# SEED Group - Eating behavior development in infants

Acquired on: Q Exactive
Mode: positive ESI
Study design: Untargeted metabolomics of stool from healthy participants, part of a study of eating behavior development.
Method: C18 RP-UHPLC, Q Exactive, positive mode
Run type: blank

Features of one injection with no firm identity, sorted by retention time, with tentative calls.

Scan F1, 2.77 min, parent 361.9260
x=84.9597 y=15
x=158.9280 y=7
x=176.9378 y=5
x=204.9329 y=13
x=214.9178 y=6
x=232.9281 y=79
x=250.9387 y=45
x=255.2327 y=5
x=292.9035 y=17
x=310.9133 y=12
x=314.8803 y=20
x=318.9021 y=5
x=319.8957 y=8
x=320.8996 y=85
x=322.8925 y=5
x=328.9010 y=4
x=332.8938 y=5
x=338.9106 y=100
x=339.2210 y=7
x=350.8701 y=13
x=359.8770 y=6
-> Likely inorganic or metal-containing ion. Estimated probability 0.80.

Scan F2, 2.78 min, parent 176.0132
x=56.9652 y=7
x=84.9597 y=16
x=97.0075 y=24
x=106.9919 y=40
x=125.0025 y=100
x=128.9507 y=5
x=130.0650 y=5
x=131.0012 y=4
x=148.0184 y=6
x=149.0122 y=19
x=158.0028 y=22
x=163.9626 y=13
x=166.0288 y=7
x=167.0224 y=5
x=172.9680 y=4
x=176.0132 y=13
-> Reads as calcium adduct ion (CaC6H6N3O+). Estimated probability 0.83.

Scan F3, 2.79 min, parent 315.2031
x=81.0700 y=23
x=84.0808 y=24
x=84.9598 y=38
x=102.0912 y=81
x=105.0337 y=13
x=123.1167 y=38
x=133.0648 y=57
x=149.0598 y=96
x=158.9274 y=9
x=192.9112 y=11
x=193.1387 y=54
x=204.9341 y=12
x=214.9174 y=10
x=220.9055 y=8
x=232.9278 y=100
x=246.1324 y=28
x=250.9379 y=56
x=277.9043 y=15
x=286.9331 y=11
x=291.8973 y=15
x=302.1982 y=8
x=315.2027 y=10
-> Small ions: 123.1167 C9H15+, 102.0912 C5H12NO+, 84.0808 C5H10N+, 81.0700 C6H9+. Formula: undetermined. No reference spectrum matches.

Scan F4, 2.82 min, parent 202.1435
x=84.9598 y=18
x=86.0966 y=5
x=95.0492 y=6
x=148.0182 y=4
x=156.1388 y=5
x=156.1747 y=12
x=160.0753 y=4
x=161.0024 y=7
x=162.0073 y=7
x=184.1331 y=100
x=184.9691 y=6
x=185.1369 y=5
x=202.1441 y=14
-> Best ion formula, uncertain: C10H20NO3+. Estimated probability 0.88.
Fragment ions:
86.0966 C5H12N+
95.0492 C6H7O+
156.1388 C9H18NO+ (CH2O2 lost)
184.1331 C10H18NO2+ (H2O lost)
202.1441 C10H20NO3+ precursor

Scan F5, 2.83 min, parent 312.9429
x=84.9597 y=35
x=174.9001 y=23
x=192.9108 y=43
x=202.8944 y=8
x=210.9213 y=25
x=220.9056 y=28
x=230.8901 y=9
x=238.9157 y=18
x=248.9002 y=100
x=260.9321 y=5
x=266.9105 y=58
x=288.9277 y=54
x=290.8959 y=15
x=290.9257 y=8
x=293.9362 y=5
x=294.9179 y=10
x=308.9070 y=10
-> Likely inorganic or metal-containing ion. Estimated probability 0.80.

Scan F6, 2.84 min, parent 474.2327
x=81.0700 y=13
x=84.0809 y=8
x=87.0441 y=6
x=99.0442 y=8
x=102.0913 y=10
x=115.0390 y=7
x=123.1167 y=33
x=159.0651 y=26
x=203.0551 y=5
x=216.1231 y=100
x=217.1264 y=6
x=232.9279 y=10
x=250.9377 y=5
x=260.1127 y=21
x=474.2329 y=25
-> Best ion formula, uncertain: C22H36NO10+. Estimated probability 0.70.
Fragment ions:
81.0700 C6H9+
84.0809 C5H10N+
87.0441 C4H7O2+
99.0442 C5H7O2+
102.0913 C5H12NO+
115.0390 C5H7O3+
123.1167 C9H15+
159.0651 C7H11O4+
203.0551 C8H11O6+
216.1231 C10H18NO4+
260.1127 C11H18NO6+
474.2329 C22H36NO10+ precursor

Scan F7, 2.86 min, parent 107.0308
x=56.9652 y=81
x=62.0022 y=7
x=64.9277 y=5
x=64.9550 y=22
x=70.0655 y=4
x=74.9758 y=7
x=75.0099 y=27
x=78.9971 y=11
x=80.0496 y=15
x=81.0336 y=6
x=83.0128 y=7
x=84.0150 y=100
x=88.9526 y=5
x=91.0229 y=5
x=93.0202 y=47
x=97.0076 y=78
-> Formula: undetermined. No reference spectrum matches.

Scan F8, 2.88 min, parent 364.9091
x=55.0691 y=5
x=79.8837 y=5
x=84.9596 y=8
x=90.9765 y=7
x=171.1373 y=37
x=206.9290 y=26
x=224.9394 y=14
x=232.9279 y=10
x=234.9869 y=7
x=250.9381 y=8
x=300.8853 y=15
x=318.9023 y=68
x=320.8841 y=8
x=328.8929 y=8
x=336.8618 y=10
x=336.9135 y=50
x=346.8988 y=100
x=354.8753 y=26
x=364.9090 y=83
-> Likely inorganic or metal-containing ion. Estimated probability 0.80.

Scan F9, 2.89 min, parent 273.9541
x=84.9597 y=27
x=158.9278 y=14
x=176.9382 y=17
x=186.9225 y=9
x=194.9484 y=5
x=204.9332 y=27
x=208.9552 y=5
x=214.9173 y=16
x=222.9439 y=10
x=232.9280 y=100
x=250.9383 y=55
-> Likely inorganic or metal-containing ion. Estimated probability 0.80.

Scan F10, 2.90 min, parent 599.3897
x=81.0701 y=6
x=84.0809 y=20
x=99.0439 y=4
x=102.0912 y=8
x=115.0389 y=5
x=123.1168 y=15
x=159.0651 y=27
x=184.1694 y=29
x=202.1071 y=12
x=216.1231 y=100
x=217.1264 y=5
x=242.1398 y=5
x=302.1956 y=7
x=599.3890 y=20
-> Best ion formula, uncertain: C31H55N2O9+. Estimated probability 0.67.
Fragment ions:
81.0701 C6H9+
84.0809 C5H10N+
99.0439 C5H7O2+
102.0912 C5H12NO+
115.0389 C5H7O3+
123.1168 C9H15+
159.0651 C7H11O4+
184.1694 C11H22NO+
202.1071 C9H16NO4+
216.1231 C10H18NO4+
242.1398 C12H20NO4+
302.1956 C15H28NO5+
599.3890 C31H55N2O9+ precursor

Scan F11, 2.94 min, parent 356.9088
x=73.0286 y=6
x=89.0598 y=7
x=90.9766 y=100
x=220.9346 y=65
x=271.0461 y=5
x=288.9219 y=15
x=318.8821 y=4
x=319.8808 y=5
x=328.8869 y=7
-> Small ions: 89.0598 C4H9O2+, 73.0286 C3H5O2+. Formula: undetermined. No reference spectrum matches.

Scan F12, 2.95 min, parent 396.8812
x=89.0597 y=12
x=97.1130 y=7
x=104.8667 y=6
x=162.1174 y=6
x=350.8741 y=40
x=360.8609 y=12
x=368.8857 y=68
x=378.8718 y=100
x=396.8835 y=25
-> Likely inorganic or metal-containing ion. Estimated probability 0.80.

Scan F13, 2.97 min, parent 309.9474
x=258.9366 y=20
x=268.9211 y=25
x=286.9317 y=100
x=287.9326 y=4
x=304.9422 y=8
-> Likely inorganic or metal-containing ion. Estimated probability 0.80.

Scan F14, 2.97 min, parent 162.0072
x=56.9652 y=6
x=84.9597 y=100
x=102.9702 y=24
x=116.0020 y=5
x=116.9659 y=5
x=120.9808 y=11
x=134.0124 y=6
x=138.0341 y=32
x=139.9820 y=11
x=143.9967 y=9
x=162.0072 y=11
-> Likely inorganic or metal-containing ion. Estimated probability 0.80.

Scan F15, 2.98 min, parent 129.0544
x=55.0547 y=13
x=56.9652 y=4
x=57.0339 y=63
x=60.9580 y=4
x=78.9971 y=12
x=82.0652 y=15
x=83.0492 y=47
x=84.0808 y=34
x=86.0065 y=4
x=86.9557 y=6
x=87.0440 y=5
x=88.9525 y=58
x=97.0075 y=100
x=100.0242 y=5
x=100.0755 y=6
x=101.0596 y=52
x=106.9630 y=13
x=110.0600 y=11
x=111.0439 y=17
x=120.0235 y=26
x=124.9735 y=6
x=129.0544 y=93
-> Mass differences fit H2O to 111.0439, CO to 101.0596, CH2O2 to 83.0492, C2H2O3 to 55.0547. Small ions: 111.0439 C6H7O2+, 101.0596 C5H9O2+, 87.0440 C4H7O2+, 83.0492 C5H7O+, 57.0339 C3H5O+, 55.0547 C4H7+. Formula: undetermined. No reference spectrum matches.

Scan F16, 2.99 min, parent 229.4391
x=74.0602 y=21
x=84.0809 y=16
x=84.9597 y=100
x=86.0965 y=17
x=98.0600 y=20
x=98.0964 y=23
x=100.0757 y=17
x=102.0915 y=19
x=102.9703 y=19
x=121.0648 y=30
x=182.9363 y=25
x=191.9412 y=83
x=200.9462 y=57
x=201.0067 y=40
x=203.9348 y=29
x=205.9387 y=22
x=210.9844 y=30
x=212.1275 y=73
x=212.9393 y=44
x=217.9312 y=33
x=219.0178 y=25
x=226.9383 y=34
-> Formula: undetermined. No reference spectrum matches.

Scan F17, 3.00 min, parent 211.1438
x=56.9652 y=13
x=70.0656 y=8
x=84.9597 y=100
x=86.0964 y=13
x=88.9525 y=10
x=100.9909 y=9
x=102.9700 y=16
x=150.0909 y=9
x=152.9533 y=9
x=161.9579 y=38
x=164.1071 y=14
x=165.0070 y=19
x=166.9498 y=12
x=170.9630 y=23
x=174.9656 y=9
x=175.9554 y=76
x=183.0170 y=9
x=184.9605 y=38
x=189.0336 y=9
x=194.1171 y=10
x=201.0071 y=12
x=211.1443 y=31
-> Best ion formula, uncertain: C11H19N2O2+. Another ion of the same compound would help confirm this. Some main peaks are unassigned, so the spectrum may be mixed.

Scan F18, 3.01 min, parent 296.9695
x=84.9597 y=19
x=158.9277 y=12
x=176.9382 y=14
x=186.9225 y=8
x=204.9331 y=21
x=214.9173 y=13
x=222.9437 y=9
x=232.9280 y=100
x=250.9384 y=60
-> Likely inorganic or metal-containing ion. Estimated probability 0.80.

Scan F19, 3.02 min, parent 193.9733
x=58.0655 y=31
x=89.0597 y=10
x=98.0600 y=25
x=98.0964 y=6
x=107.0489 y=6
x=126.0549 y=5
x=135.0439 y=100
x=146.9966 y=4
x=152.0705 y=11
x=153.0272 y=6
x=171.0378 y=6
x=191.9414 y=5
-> Formula: undetermined. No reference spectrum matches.

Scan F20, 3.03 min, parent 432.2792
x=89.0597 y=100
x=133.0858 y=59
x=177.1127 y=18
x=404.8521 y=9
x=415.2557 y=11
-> [M+NH4]+ of C18H38O10, probably Nonaethylene glycol, OCCOCCOCCOCCOCCOCCOCCOCCOCCO. Likely class: Organooxygen compounds. Estimated probability 0.87.
Fragment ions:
89.0597 C4H9O2+ (piece *CCOCCO)
133.0858 C6H13O3+ (piece *CCOCCOCCO)
177.1127 C8H17O4+ (piece *CCOCCOCCOCCO)
415.2557 C18H39O10+ (NH3 lost)
Candidates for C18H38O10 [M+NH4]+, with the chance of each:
Nonaethylene glycol, OCCOCCOCCOCCOCCOCCOCCOCCOCCO: 0.87
not listed: 0.13

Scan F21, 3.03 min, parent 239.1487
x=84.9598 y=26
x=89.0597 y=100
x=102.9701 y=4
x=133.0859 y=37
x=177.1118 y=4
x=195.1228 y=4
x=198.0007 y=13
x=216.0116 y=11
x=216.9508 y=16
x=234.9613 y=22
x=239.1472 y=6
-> [M+H]+ of C10H22O6, probably pentaethylene glycol, OCCOCCOCCOCCOCCO. Likely class: Organooxygen compounds. Estimated probability 0.87.
Fragment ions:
89.0597 C4H9O2+ (piece *CCOCCO)
133.0859 C6H13O3+ (piece *CCOCCOCCO)
177.1118 C8H17O4+ (piece *CCOCCOCCOCCO)
195.1228 C8H19O5+ (C2H4O lost)
239.1472 C10H23O6+ precursor
Candidates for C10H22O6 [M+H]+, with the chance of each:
pentaethylene glycol, OCCOCCOCCOCCOCCO: 0.87
not listed: 0.13

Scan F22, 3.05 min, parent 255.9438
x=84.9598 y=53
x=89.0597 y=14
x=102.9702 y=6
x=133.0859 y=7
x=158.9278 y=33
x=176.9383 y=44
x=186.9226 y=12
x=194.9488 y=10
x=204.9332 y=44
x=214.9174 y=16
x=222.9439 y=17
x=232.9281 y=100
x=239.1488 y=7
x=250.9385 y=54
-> Likely inorganic or metal-containing ion. Estimated probability 0.80.
